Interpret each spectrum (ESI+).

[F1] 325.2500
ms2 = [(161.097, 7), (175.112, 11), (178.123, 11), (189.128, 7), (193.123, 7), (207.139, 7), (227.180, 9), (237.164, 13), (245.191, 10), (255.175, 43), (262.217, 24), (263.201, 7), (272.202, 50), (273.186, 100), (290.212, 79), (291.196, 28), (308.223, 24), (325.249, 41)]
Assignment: Losses from the precursor: NH3 to 308.223, H2O + NH3 to 290.212. Ranked ion formulas (unconfirmed): C18H33N2O3+ 0.61. Top candidate: [M+H]+ of C18H32N2O3. If C18H33N2O3+: peaks explained: 308.223 C18H30NO3+, 290.212 C18H28NO2+, 272.202 C18H26NO+, 263.201 C17H27O2+, 262.217 C17H28NO+, 245.191 C17H25O+, 227.180 C17H23+, 207.139 C13H19O2+, 193.123 C12H17O2+, 178.123 C11H16NO+, 175.112 C12H15O+, 161.097 C11H13O+. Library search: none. RT 2.8 min.

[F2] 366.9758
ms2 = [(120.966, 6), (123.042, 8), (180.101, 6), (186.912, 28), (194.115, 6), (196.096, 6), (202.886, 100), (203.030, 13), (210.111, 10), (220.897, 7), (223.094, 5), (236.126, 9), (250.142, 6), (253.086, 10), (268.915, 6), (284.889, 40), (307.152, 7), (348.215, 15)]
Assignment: Likely salt cluster ion: C6H12O10PNa4+. A better scan would help confirm this. RT 2.8 min.

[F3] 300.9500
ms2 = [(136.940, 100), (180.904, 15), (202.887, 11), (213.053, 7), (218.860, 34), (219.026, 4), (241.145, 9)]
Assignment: Likely inorganic or metal-containing ion. RT 2.8 min.

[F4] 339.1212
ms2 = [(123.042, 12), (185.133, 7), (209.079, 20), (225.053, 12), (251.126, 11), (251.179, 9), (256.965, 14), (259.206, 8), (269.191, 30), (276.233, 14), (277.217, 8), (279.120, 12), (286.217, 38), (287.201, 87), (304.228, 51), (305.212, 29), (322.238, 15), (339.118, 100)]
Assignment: No confident formula. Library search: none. RT 2.9 min.

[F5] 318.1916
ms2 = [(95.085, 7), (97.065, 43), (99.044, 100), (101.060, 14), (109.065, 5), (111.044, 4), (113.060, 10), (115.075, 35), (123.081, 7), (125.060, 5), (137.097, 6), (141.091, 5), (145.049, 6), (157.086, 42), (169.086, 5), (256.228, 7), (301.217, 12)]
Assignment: Likely formula C15H24O6 ([M+NH4]+, ion C15H28NO6+). RT 2.9 min.
Chance of each structure for C15H24O6 [M+NH4]+: CC=COC1C(C2COC(C)(C)O2)OC2OC(C)(C)OC21 (0.11); none of these (0.89)
Fragment ions: 169.086 C9H13O3+; 157.086 C8H13O3+; 145.049 C6H9O4+; 141.091 C8H13O2+; 137.097 C9H13O+; 125.060 C7H9O2+; 123.081 C8H11O+; 115.075 C6H11O2+; 113.060 C6H9O2+; 111.044 C6H7O2+; 109.065 C7H9O+; 101.060 C5H9O2+; 99.044 C5H7O2+; 97.065 C6H9O+; 95.085 C7H11+

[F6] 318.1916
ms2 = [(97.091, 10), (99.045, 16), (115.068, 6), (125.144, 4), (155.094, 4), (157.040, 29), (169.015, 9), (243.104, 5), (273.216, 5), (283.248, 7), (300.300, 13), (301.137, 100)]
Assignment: Composition C15H28NO6+; not identified further. A better scan would help confirm this. Much of the strong signal is not assigned to this ion. RT 2.9 min.

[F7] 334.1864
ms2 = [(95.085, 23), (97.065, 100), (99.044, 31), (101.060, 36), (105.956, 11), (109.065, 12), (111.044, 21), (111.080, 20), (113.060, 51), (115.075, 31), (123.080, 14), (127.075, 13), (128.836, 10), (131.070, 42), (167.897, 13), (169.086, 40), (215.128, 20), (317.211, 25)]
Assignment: Likely formula C15H24O7 ([M+NH4]+, ion C15H28NO7+). RT 3.0 min.
Fragment ions: 215.128 C11H19O4+; 169.086 C9H13O3+; 131.070 C6H11O3+; 127.075 C7H11O2+; 123.080 C8H11O+; 115.075 C6H11O2+; 113.060 C6H9O2+; 111.080 C7H11O+; 111.044 C6H7O2+; 109.065 C7H9O+; 101.060 C5H9O2+; 99.044 C5H7O2+; 97.065 C6H9O+; 95.085 C7H11+

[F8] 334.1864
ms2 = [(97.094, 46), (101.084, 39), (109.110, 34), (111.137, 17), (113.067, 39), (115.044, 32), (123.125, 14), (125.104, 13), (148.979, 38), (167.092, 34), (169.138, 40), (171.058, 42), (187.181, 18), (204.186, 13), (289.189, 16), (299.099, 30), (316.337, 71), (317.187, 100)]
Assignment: Composition C15H28NO7+; not identified further. A better scan would help confirm this. RT 3.0 min.

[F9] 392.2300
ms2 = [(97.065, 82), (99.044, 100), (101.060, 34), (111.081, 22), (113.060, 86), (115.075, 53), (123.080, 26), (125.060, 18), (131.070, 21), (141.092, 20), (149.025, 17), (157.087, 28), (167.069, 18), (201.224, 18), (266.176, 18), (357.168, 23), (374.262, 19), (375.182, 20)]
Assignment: Ion formula probably C18H34NO8+. RT 3.0 min.
Fragment ions: 266.176 C15H24NO3+; 157.087 C8H13O3+; 141.092 C8H13O2+; 131.070 C6H11O3+; 125.060 C7H9O2+; 123.080 C8H11O+; 115.075 C6H11O2+; 113.060 C6H9O2+; 111.081 C7H11O+; 101.060 C5H9O2+; 99.044 C5H7O2+; 97.065 C6H9O+

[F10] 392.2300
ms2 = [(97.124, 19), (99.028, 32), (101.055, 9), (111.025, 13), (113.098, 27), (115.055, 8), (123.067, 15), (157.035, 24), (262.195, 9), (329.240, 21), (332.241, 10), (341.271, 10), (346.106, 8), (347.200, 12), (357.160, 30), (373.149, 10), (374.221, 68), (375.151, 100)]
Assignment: Ion formula probably C19H30N5O4+. A better scan would help confirm this. RT 3.0 min.

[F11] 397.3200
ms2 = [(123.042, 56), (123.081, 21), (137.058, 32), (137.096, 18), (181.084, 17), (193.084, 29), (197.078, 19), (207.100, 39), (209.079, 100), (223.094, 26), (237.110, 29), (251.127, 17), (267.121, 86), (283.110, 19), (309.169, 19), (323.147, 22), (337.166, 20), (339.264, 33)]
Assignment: Small ions: 137.096 C9H13O+, 123.081 C8H11O+. No confident formula. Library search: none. RT 3.0 min.

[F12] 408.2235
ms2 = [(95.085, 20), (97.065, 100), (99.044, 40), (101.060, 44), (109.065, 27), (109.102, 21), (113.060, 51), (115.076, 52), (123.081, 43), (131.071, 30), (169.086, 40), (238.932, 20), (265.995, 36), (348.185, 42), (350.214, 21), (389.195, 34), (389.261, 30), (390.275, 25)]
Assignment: Small ions: 169.086 C9H13O3+, 123.081 C8H11O+, 115.076 C6H11O2+, 113.060 C6H9O2+, 109.102 C8H13+, 109.065 C7H9O+, 101.060 C5H9O2+, 97.065 C6H9O+, 95.085 C7H11+. Ranked ion formulas (unconfirmed): C18H34NO9+ 0.40. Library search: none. RT 3.0 min.

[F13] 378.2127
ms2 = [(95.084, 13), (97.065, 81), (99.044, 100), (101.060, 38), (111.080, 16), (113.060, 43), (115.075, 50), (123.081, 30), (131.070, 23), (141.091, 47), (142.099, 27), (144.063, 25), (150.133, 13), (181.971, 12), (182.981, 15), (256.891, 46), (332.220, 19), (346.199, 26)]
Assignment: Ion formula probably C17H32NO8+. This spectrum alone may not be enough to confirm it. RT 3.1 min.
Fragment ions: 141.091 C8H13O2+; 131.070 C6H11O3+; 123.081 C8H11O+; 115.075 C6H11O2+; 113.060 C6H9O2+; 111.080 C7H11O+; 101.060 C5H9O2+; 99.044 C5H7O2+; 97.065 C6H9O+

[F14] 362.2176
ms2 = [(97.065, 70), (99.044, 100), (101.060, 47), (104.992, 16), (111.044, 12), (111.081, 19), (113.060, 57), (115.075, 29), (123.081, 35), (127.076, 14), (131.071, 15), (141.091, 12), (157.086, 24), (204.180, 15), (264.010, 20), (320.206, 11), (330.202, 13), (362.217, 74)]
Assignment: Likely formula C17H28O7 ([M+NH4]+, ion C17H32NO7+). RT 3.1 min.
Fragment ions: 362.217 C17H32NO7+ (precursor); 320.206 C15H30NO6+; 157.086 C8H13O3+; 141.091 C8H13O2+; 131.071 C6H11O3+; 127.076 C7H11O2+; 123.081 C8H11O+; 115.075 C6H11O2+; 113.060 C6H9O2+; 111.081 C7H11O+; 111.044 C6H7O2+; 101.060 C5H9O2+; 99.044 C5H7O2+; 97.065 C6H9O+

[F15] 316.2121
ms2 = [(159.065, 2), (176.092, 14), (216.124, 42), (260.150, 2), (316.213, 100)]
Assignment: Tentatively COC(=O)CCC(=O)OCCN1C(C)(C)CC(O)CC1(C)C (C16H29NO5, [M+H]+). RT 3.1 min.
Chance of each structure for C16H29NO5 [M+H]+: COC(=O)CCC(=O)OCCN1C(C)(C)CC(O)CC1(C)C (0.64); C=C(CC(=O)OC)OOCCN1C(C)(C)CC(O)CC1(C)C (0.06); COC(=O)CCC(=O)OCCN1C(C)(C)CCC(O)C1(C)C (0.03); none of these (0.27)
Fragment ions: 316.213 C16H30NO5+ (precursor); 260.150 C12H22NO5+; 216.124 C10H18NO4+; 176.092 C7H14NO4+; 159.065 C7H11O4+

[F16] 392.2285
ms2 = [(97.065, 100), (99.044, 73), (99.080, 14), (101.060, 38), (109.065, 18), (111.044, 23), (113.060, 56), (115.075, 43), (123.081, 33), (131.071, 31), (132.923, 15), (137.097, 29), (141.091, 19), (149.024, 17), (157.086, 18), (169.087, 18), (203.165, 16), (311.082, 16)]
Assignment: Ion formula probably C18H34NO8+. RT 3.2 min.
Fragment ions: 169.087 C9H13O3+; 157.086 C8H13O3+; 149.024 C8H5O3+; 141.091 C8H13O2+; 137.097 C9H13O+; 131.071 C6H11O3+; 123.081 C8H11O+; 115.075 C6H11O2+; 113.060 C6H9O2+; 111.044 C6H7O2+; 109.065 C7H9O+; 101.060 C5H9O2+; 99.080 C6H11O+; 99.044 C5H7O2+; 97.065 C6H9O+

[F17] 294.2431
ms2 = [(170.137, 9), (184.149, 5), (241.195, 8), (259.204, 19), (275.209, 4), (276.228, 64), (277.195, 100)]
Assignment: Composition C18H32NO2+; not identified further. A better scan would help confirm this. RT 3.2 min.

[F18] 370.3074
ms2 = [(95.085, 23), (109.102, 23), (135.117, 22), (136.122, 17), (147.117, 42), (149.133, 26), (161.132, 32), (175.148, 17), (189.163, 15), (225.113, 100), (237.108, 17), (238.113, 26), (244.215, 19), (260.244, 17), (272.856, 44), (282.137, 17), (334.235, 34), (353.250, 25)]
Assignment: Small ions: 161.132 C12H17+, 149.133 C11H17+, 147.117 C11H15+, 135.117 C10H15+, 109.102 C8H13+, 95.085 C7H11+. No confident formula. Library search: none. RT 3.2 min.

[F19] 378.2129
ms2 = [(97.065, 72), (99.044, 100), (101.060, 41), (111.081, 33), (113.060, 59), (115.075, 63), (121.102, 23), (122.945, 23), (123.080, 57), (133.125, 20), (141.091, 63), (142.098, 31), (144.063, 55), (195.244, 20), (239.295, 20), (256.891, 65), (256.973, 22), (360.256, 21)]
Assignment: Ion formula probably C17H32NO8+. A better scan would help confirm this. RT 3.3 min.
Fragment ions: 141.091 C8H13O2+; 123.080 C8H11O+; 121.102 C9H13+; 115.075 C6H11O2+; 113.060 C6H9O2+; 111.081 C7H11O+; 101.060 C5H9O2+; 99.044 C5H7O2+; 97.065 C6H9O+

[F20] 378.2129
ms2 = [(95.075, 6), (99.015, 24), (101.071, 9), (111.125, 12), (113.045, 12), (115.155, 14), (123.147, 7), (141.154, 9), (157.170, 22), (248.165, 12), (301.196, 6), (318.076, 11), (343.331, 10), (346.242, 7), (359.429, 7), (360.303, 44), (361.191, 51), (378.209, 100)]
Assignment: Small ions: 157.170 C9H21N2+, 101.071 C4H9N2O+. No confident formula. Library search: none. RT 3.3 min.

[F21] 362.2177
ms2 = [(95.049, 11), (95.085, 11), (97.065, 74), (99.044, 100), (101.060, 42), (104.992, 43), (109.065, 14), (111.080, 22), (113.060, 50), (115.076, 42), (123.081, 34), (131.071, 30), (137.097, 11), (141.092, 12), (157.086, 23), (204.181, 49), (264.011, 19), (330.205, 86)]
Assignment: Likely formula C17H28O7 ([M+NH4]+, ion C17H32NO7+). RT 3.3 min.
Fragment ions: 157.086 C8H13O3+; 141.092 C8H13O2+; 137.097 C9H13O+; 131.071 C6H11O3+; 123.081 C8H11O+; 115.076 C6H11O2+; 113.060 C6H9O2+; 111.080 C7H11O+; 109.065 C7H9O+; 101.060 C5H9O2+; 99.044 C5H7O2+; 97.065 C6H9O+; 95.085 C7H11+; 95.049 C6H7O+

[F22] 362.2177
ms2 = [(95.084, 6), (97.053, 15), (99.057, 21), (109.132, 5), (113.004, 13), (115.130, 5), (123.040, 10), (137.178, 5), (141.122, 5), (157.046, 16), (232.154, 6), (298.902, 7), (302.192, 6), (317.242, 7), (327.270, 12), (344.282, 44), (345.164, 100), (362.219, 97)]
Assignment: Composition C17H32NO7+; not identified further. A better scan would help confirm this. Much of the strong signal is not assigned to this ion. RT 3.3 min.

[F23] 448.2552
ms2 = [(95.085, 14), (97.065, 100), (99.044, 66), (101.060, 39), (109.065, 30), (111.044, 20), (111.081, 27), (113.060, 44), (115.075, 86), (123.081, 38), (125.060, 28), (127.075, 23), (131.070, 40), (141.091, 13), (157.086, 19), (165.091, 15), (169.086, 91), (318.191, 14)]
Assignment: Ion formula probably C21H38NO9+. RT 3.3 min.
Fragment ions: 318.191 C15H28NO6+; 169.086 C9H13O3+; 165.091 C10H13O2+; 157.086 C8H13O3+; 141.091 C8H13O2+; 131.070 C6H11O3+; 127.075 C7H11O2+; 125.060 C7H9O2+; 123.081 C8H11O+; 115.075 C6H11O2+; 113.060 C6H9O2+; 111.081 C7H11O+; 111.044 C6H7O2+; 109.065 C7H9O+; 101.060 C5H9O2+; 99.044 C5H7O2+; 97.065 C6H9O+; 95.085 C7H11+

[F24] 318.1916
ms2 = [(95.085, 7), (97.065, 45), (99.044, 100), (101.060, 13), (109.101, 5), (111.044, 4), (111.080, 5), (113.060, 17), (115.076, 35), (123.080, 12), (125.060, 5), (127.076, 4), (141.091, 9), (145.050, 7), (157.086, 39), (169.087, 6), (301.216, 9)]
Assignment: Likely formula C15H24O6 ([M+NH4]+, ion C15H28NO6+). RT 3.3 min.
Chance of each structure for C15H24O6 [M+NH4]+: CC=COC1C(C2COC(C)(C)O2)OC2OC(C)(C)OC21 (0.11); none of these (0.89)
Fragment ions: 169.087 C9H13O3+; 157.086 C8H13O3+; 145.050 C6H9O4+; 141.091 C8H13O2+; 127.076 C7H11O2+; 125.060 C7H9O2+; 123.080 C8H11O+; 115.076 C6H11O2+; 113.060 C6H9O2+; 111.080 C7H11O+; 111.044 C6H7O2+; 109.101 C8H13+; 101.060 C5H9O2+; 99.044 C5H7O2+; 97.065 C6H9O+; 95.085 C7H11+

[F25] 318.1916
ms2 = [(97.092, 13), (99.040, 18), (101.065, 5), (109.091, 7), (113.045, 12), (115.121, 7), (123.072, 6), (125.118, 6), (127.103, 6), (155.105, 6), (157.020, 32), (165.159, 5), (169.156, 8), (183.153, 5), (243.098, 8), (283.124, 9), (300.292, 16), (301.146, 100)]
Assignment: Composition C15H28NO6+; not identified further. A better scan would help confirm this. Much of the strong signal is not assigned to this ion. RT 3.3 min.

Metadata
Species: Homo sapiens
Mass spectrometer: LTQ Velos ETD
Material: blood plasma
Method: LC-MS/MS lipidomics, positive mode
Title: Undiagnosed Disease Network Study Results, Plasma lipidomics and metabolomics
